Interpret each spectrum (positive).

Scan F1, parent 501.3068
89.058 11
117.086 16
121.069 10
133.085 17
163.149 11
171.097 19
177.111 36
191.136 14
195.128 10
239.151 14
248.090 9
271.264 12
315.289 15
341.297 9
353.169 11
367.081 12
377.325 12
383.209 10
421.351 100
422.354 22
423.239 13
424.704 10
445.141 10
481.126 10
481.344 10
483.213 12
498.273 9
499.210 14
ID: Neutral losses: SO3 to 421.351. By mass alone: 163.149 C12H19+, 89.058 C4H9O2+. No confident formula. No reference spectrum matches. Elutes at 6.8 min.

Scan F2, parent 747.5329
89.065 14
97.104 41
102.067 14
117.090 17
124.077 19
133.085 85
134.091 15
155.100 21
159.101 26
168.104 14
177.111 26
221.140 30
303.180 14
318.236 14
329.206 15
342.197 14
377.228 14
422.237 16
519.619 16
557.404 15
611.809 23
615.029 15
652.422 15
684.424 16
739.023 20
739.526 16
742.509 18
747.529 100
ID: By mass alone: 124.077 C7H10NO+. No confident formula. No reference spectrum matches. Elutes at 8.4 min.

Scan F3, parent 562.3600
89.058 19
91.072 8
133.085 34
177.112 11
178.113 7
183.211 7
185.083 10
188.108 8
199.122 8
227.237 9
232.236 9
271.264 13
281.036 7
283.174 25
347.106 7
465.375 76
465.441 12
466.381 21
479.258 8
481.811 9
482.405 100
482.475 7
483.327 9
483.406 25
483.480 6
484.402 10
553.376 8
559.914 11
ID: Neutral losses: SO3 to 482.405. By mass alone: 89.058 C4H9O2+. Often a marker: 89.058 (polyethylene glycol unit); isomers are possible. No confident formula. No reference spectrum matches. Elutes at 6.8 min.

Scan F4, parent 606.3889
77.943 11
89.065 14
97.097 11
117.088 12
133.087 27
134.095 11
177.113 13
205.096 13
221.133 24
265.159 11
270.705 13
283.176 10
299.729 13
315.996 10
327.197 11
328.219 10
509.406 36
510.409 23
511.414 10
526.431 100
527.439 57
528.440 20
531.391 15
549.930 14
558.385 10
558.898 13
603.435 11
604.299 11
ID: Neutral losses: CH4S to 558.385, SO3 to 526.431. No confident formula. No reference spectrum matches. Elutes at 6.9 min.

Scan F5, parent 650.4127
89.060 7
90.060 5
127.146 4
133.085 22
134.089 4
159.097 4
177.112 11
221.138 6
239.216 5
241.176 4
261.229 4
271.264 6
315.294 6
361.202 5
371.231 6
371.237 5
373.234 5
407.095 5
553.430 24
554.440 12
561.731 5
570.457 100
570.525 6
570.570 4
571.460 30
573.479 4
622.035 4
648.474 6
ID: Neutral losses: SO3 to 570.457. By mass alone: 89.060 C4H9O2+. No confident formula. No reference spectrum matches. Elutes at 6.9 min.

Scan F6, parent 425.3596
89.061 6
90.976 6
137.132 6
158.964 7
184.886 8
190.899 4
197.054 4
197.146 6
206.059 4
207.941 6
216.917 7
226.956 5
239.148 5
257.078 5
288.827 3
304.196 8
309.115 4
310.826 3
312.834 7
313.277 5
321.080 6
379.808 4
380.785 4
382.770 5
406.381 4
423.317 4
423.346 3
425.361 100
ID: Tentative composition C24H50NaO4+. This ion alone may not settle the call. Elutes at 9.0 min.

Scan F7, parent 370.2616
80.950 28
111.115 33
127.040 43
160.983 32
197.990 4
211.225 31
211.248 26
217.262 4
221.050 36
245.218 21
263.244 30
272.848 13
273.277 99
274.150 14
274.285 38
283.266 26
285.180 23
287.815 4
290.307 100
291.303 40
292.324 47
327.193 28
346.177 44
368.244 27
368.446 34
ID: Neutral losses: SO3 to 290.307. By mass alone: 111.115 C8H15+. No confident formula. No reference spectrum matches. Elutes at 7.2 min.

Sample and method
Organism: Homo sapiens
Mass spectrometer: maXis
Clinical group: healthy
Material: skin swab, Armpit
Treatment: personal products resumed
Time: week 9
Method: C18 positive ESI, maXis Q-TOF
Project: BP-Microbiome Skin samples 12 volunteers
